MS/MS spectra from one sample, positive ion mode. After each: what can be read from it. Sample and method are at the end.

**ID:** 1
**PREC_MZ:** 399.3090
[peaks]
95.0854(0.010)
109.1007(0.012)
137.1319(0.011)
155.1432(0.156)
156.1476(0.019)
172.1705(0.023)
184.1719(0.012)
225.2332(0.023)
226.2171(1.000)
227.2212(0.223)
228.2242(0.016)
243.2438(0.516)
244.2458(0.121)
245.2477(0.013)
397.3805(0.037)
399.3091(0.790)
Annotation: Small ions: 155.1432 C10H19O+. No confident formula. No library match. RT 490 s.

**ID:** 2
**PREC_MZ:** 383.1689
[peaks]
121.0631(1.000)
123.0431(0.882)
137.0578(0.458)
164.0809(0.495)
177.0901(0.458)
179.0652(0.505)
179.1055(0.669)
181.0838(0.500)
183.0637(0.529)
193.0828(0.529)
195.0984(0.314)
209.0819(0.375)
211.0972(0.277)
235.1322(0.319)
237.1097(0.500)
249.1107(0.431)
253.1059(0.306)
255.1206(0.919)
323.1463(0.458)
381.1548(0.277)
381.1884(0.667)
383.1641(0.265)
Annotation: Ion C17H28NaO8+, likely [M+Na]+ of C17H28O8; structure open. This scan alone may not settle the call. (p = 0.83). RT 643 s.
Peak formulas, by exact mass: 121.0631 C6H10NaO+ | 137.0578 C6H10NaO2+ | 179.1055 C9H16NaO2+ | 181.0838 C8H14NaO3+ | 183.0637 C7H12NaO4+ | 209.0819 C11H13O4+ | 211.0972 C11H15O4+ | 237.1097 C11H18NaO4+ | 249.1107 C12H18NaO4+ | 253.1059 C11H18NaO5+ | 255.1206 C11H20NaO5+ | 323.1463 C15H24NaO6+ | 383.1641 C17H28NaO8+ precursor

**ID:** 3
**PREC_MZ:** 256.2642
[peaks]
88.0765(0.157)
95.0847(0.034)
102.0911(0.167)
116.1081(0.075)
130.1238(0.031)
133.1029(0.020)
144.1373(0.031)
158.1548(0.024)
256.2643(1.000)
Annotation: Likely Palmitamide, CCCCCCCCCCCCCCCC(N)=O or a close isomer (C16H33NO, [M+H]+). Class: Fatty Acyls. (p = 0.76). RT 507 s.
Peak formulas, by exact mass: 88.0765 C4H10NO+ | 102.0911 C5H12NO+ | 116.1081 C6H14NO+ | 130.1238 C7H16NO+ | 158.1548 C9H20NO+ | 256.2643 C16H34NO+ precursor
Candidates for C16H33NO [M+H]+, with the chance of each: Palmitamide, CCCCCCCCCCCCCCCC(N)=O: 76% | none of these: 24%

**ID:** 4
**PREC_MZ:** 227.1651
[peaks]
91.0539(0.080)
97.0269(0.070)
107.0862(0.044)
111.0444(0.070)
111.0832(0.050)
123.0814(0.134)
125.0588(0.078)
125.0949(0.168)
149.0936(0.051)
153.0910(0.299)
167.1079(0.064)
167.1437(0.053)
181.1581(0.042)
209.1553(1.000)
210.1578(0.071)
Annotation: Tentative composition C13H23O3+. Another ion of the same compound would help confirm this. RT 306 s.

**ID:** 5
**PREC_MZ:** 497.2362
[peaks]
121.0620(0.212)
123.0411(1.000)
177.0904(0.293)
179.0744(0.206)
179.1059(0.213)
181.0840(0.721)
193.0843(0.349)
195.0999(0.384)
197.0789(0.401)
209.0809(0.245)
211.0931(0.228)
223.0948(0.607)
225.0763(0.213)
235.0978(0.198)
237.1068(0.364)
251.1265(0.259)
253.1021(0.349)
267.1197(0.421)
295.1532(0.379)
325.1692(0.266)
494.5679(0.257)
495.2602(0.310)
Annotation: Ion C23H38NaO10+, likely [M+Na]+ of C23H38O10; structure open. This scan alone may not settle the call. (p = 0.85). RT 635 s.
Peak formulas, by exact mass: 121.0620 C6H10NaO+ | 123.0411 C5H8NaO2+ | 181.0840 C8H14NaO3+ | 193.0843 C9H14NaO3+ | 195.0999 C9H16NaO3+ | 197.0789 C8H14NaO4+ | 209.0809 C11H13O4+ | 223.0948 C10H16NaO4+ | 225.0763 C11H13O5+ | 235.0978 C13H15O4+ | 251.1265 C12H20NaO4+ | 253.1021 C20H13+ | 295.1532 C14H24NaO5+

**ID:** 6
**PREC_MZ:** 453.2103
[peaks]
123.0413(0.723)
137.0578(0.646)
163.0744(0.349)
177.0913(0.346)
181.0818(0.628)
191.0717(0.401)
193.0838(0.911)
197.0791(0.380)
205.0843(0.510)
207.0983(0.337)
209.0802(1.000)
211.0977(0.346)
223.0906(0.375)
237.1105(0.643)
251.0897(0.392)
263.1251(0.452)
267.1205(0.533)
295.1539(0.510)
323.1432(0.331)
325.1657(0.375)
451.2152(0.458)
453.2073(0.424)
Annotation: Tentative composition C21H34NaO9+. This scan alone may not settle the call. (p = 0.77). RT 635 s.
Peak formulas, by exact mass: 123.0413 C5H8NaO2+ | 137.0578 C6H10NaO2+ | 163.0744 C8H12NaO2+ | 177.0913 C11H13O2+ | 191.0717 C11H11O3+ | 193.0838 C9H14NaO3+ | 197.0791 C8H14NaO4+ | 205.0843 C10H14NaO3+ | 211.0977 C11H15O4+ | 237.1105 C11H18NaO4+ | 251.0897 C11H16NaO5+ | 263.1251 C13H20NaO4+ | 267.1205 C12H20NaO5+ | 295.1539 C16H23O5+ | 325.1657 C17H25O6+ | 453.2073 C21H34NaO9+ precursor

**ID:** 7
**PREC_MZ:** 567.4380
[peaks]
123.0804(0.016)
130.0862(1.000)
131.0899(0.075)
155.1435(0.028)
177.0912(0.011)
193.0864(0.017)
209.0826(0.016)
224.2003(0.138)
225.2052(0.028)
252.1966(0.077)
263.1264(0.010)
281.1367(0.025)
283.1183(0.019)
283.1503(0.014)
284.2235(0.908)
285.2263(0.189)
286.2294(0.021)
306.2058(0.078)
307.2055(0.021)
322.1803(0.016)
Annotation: Tentative composition C32H59N2O6+. (p = 0.56). RT 427 s.
Peak formulas, by exact mass: 130.0862 C6H12NO2+ | 252.1966 C15H26NO2+ | 284.2235 C16H30NO3+

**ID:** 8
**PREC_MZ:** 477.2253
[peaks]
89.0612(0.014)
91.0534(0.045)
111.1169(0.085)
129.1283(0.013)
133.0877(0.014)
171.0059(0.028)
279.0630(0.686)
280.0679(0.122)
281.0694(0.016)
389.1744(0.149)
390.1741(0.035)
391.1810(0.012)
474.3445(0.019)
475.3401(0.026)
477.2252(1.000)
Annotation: Tentatively CC(C)C(=O)OCC(C)(C)C(OC(=O)c1ccccc1C(=O)OCc1ccccc1)C(C)C or a related isomer (C27H34O6, [M+Na]+). Class: Benzene and substituted derivatives. (p = 0.55). RT 510 s.
Peak formulas, by exact mass: 111.1169 C8H15+ | 279.0630 C15H12NaO4+ | 477.2252 C27H34NaO6+ precursor
Candidates for C27H34O6 [M+Na]+, with the chance of each: CC(C)C(=O)OCC(C)(C)C(OC(=O)c1ccccc1C(=O)OCc1ccccc1)C(C)C: 55% | CCCC(=O)OCC(C)(C)C(OC(=O)c1ccccc1C(=O)OCc1ccccc1)C(C)C: 8% | CC(C)C(=O)OC(C(C)C)C(C)(C)COC(=O)c1ccccc1C(=O)OCc1ccccc1 (in silico): 3% | none of these: 34%

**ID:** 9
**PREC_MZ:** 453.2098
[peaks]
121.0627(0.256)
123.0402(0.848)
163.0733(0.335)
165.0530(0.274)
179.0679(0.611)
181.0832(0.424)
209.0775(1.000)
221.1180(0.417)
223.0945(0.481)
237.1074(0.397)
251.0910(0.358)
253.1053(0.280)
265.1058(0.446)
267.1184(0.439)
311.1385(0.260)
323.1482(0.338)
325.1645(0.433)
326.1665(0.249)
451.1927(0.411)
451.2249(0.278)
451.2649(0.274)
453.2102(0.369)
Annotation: Ion C21H34NaO9+, likely [M+Na]+ of C21H34O9; structure open. (p = 0.72). RT 687 s.
Peak formulas, by exact mass: 121.0627 C6H10NaO+ | 163.0733 C8H12NaO2+ | 165.0530 C7H10NaO3+ | 179.0679 C8H12NaO3+ | 181.0832 C8H14NaO3+ | 221.1180 C13H17O3+ | 223.0945 C10H16NaO4+ | 253.1053 C11H18NaO5+ | 265.1058 C12H18NaO5+ | 323.1482 C15H24NaO6+ | 325.1645 C17H25O6+ | 453.2102 C21H34NaO9+ precursor

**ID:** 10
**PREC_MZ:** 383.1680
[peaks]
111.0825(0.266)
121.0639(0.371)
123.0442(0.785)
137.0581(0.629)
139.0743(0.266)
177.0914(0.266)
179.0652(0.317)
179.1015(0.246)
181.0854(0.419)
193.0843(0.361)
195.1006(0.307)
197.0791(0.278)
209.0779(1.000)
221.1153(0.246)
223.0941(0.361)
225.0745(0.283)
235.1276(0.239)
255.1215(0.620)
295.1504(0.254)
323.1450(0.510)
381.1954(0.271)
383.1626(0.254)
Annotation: Tentative composition C17H28NaO8+. (p = 0.65). RT 674 s.
Peak formulas, by exact mass: 123.0442 C7H7O2+ | 137.0581 C6H10NaO2+ | 139.0743 C6H12NaO2+ | 177.0914 C11H13O2+ | 193.0843 C9H14NaO3+ | 195.1006 C9H16NaO3+ | 197.0791 C8H14NaO4+ | 221.1153 C11H18NaO3+ | 223.0941 C10H16NaO4+ | 225.0745 C9H14NaO5+ | 255.1215 C11H20NaO5+

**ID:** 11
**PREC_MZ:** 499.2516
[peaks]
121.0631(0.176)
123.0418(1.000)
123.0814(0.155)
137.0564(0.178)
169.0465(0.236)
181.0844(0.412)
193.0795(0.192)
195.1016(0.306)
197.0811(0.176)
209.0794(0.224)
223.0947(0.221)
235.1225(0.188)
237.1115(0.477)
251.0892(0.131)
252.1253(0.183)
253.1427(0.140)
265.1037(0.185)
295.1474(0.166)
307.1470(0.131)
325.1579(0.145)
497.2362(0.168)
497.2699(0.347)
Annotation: Small ions: 123.0814 C8H11O+. No confident formula. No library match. RT 596 s.

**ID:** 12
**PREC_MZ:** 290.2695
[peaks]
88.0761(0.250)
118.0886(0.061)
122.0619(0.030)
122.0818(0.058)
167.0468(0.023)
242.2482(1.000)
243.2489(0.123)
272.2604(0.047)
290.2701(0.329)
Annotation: Ion C16H36NO3+, likely [M+H]+ of C16H35NO3; structure open. (p = 0.81). RT 340 s.
Peak formulas, by exact mass: 88.0761 C4H10NO+ | 122.0818 C4H12NO3+ | 242.2482 C15H32NO+ | 290.2701 C16H36NO3+ precursor
Candidates for C16H35NO3 [M+H]+, with the chance of each: N,N-bis(2-hydroxyethyl)dodecan-1-amine oxide, CCCCCCCCCCCC[N+]([O-])(CCO)CCO: 46% | none of these: 54%

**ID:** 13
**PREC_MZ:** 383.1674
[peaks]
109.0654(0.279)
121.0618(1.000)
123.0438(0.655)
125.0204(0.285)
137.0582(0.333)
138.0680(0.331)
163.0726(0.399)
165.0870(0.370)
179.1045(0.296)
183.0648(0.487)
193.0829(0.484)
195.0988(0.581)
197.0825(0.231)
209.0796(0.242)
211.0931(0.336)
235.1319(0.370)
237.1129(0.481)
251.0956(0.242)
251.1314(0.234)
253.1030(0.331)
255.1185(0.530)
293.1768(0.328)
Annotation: Tentative composition C17H28NaO8+. This scan alone may not settle the call. (p = 0.54). RT 608 s.
Peak formulas, by exact mass: 109.0654 C7H9O+ | 121.0618 C6H10NaO+ | 123.0438 C7H7O2+ | 125.0204 C4H6NaO3+ | 137.0582 C6H10NaO2+ | 138.0680 C8H10O2+• | 163.0726 C8H12NaO2+ | 179.1045 C9H16NaO2+ | 183.0648 C9H11O4+ | 195.0988 C9H16NaO3+ | 209.0796 C9H14NaO4+ | 235.1319 C12H20NaO3+ | 237.1129 C13H17O4+

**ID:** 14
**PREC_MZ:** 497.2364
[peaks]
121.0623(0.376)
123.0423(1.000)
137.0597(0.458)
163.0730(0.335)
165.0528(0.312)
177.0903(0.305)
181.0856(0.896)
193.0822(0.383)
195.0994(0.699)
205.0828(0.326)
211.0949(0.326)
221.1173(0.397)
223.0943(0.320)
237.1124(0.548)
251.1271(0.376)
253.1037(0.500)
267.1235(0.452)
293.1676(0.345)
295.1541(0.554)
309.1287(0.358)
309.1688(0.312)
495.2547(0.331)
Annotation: Ion C23H38NaO10+, likely [M+Na]+ of C23H38O10; structure open. This scan alone may not settle the call. (p = 0.83). RT 667 s.
Peak formulas, by exact mass: 121.0623 C6H10NaO+ | 123.0423 C5H8NaO2+ | 137.0597 C8H9O2+ | 163.0730 C8H12NaO2+ | 165.0528 C7H10NaO3+ | 181.0856 C10H13O3+ | 195.0994 C9H16NaO3+ | 211.0949 C9H16NaO4+ | 221.1173 C13H17O3+ | 223.0943 C10H16NaO4+ | 237.1124 C13H17O4+ | 267.1235 C14H19O5+ | 295.1541 C16H23O5+ | 309.1688 C15H26NaO5+

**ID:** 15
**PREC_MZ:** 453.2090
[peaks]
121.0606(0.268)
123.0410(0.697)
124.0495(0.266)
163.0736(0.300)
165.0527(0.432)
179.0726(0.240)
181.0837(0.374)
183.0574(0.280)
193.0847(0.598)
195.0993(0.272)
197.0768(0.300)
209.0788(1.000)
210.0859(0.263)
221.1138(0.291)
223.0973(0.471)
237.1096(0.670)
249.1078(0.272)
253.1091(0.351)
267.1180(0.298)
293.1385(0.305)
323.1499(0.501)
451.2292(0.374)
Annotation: Ion C21H34NaO9+, likely [M+Na]+ of C21H34O9; structure open. (p = 0.71). RT 658 s.
Peak formulas, by exact mass: 123.0410 C5H8NaO2+ | 163.0736 C8H12NaO2+ | 165.0527 C7H10NaO3+ | 181.0837 C8H14NaO3+ | 193.0847 C9H14NaO3+ | 195.0993 C9H16NaO3+ | 209.0788 C9H14NaO4+ | 223.0973 C12H15O4+ | 237.1096 C11H18NaO4+ | 293.1385 C16H21O5+ | 323.1499 C17H23O6+

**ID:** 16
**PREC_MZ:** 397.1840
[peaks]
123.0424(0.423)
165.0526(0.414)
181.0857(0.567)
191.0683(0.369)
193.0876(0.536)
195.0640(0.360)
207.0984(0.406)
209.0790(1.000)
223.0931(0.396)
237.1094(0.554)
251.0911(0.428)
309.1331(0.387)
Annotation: Tentative composition C18H30NaO8+. The call may need more than this one scan. (p = 0.55). RT 566 s.
Peak formulas, by exact mass: 123.0424 C5H8NaO2+ | 165.0526 C7H10NaO3+ | 181.0857 C10H13O3+ | 191.0683 C9H12NaO3+ | 195.0640 C8H12NaO4+ | 209.0790 C9H14NaO4+ | 237.1094 C11H18NaO4+ | 309.1331 C16H21O6+

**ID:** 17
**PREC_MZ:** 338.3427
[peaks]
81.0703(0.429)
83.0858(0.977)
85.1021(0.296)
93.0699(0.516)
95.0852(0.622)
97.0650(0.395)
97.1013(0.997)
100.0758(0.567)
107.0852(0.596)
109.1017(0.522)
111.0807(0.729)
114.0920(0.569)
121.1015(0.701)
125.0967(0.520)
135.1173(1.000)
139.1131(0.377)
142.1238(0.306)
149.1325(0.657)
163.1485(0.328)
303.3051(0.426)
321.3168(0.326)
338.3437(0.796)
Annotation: Ion C22H44NO+, likely [M+H]+ of C22H43NO; structure open. Class: Fatty Acyls. (p = 0.97). RT 592 s.
Peak formulas, by exact mass: 81.0703 C6H9+ | 83.0858 C6H11+ | 85.1021 C6H13+ | 93.0699 C7H9+ | 95.0852 C7H11+ | 97.0650 C6H9O+ | 97.1013 C7H13+ | 100.0758 C5H10NO+ | 107.0852 C8H11+ | 109.1017 C8H13+ | 111.0807 C7H11O+ | 114.0920 C6H12NO+ | 121.1015 C9H13+ | 125.0967 C8H13O+ | 135.1173 C10H15+ | 142.1238 C8H16NO+ | 149.1325 C11H17+ | 163.1485 C12H19+ | 303.3051 C22H39+ | 321.3168 C22H41O+ | 338.3437 C22H44NO+ precursor

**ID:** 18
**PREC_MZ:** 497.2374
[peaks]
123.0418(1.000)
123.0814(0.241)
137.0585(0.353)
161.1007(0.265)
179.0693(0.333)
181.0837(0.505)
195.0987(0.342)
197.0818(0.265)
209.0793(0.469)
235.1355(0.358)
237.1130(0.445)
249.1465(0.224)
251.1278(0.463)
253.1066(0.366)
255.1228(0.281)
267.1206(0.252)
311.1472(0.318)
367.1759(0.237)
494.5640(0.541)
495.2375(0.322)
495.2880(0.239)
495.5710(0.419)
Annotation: Small ions: 123.0814 C8H11O+. No confident formula. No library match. RT 598 s.

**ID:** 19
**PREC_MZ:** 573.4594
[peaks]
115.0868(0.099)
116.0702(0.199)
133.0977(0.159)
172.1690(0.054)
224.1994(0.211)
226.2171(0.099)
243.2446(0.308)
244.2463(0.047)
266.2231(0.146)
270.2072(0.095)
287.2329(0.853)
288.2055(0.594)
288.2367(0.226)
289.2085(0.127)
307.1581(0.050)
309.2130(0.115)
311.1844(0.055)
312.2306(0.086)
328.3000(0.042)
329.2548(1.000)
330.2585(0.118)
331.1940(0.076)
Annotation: Ion C30H61N4O6+, likely [2M+H]+ of C15H30N2O3; structure open. Another ion of the same compound would help confirm this. (p = 0.71). RT 292 s.
Peak formulas, by exact mass: 115.0868 C5H11N2O+ | 116.0702 C5H10NO2+ | 133.0977 C5H13N2O2+ | 226.2171 C14H28NO+ | 243.2446 C14H31N2O+ | 266.2231 C15H28N3O+ | 270.2072 C15H28NO3+ | 287.2329 C15H31N2O3+ | 309.2130 C12H29N4O5+ | 329.2548 C16H33N4O3+

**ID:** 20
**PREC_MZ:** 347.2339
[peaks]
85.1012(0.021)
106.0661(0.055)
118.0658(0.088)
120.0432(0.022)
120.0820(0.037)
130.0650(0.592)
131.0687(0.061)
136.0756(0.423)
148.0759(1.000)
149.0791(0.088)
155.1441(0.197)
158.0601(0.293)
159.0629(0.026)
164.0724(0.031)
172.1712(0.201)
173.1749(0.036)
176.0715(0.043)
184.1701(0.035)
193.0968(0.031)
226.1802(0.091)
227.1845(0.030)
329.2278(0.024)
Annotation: The ion is C20H31N2O3+. This scan alone may not settle the call. (p = 0.92). RT 409 s.
Peak formulas, by exact mass: 106.0661 C7H8N+ | 118.0658 C8H8N+ | 130.0650 C9H8N+ | 136.0756 C8H10NO+ | 148.0759 C9H10NO+ | 155.1441 C10H19O+ | 158.0601 C10H8NO+ | 176.0715 C10H10NO2+ | 226.1802 C13H24NO2+

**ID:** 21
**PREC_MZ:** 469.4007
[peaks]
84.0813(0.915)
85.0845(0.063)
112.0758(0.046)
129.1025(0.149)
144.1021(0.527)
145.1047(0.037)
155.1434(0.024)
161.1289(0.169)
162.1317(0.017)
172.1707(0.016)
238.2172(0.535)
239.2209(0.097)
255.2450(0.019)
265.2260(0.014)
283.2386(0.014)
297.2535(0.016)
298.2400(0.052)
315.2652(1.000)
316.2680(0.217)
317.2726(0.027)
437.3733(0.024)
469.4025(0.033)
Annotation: Ion C27H53N2O4+, likely [M+H]+ of C27H52N2O4; structure open. (p = 0.71). RT 504 s.
Peak formulas, by exact mass: 84.0813 C5H10N+ | 112.0758 C6H10NO+ | 129.1025 C6H13N2O+ | 144.1021 C7H14NO2+ | 161.1289 C7H17N2O2+ | 238.2172 C15H28NO+ | 315.2652 C17H35N2O3+ | 469.4025 C27H53N2O4+ precursor
Candidates for C27H52N2O4 [M+H]+, with the chance of each: methyl (2S)-2,6-bis(decanoylamino)hexanoate, CCCCCCCCCC(=O)NCCCCC(NC(=O)CCCCCCCCC)C(=O)OC: 41% | none of these: 59%

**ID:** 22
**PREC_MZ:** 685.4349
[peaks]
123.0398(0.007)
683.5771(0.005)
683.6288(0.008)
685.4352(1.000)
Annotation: Tentative composition C42H63NaO4P+. Another ion of the same compound would help confirm this. RT 700 s.

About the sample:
MS platform: maXis
Study design: Crude synthetic mixtures of N-acyl amides, made with fatty acids of different chain lengths and unsaturation, were analysed by LC-MS/MS. The spectra serve as reference standards for reverse metabolomics searches of public datasets. There is no biological comparison.
Run type: standard
Method: LC-MS/MS positive mode, maXis Q-ToF
Material: synthetic N-acyl amide mixture from C10:0 fatty acid
Title: Synthetic mixtures of acyl amides
Repository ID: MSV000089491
